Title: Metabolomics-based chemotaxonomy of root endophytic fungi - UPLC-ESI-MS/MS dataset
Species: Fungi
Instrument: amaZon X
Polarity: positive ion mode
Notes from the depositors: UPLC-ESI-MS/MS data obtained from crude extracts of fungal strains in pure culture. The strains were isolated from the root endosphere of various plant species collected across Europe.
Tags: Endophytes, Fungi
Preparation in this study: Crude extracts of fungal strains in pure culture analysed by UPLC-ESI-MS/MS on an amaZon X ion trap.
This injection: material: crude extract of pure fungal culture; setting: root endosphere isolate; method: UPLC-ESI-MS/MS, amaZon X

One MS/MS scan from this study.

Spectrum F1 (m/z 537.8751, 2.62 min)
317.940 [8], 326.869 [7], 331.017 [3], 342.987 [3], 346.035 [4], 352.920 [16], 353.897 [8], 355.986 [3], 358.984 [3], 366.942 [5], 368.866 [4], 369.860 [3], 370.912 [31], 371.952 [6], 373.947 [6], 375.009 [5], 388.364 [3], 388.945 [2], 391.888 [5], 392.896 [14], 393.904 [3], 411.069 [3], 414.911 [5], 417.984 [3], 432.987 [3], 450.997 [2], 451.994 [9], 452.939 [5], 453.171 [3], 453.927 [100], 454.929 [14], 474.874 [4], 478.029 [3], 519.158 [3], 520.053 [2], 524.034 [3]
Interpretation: Reads as inorganic or metal-containing ion. Estimated probability 0.65.
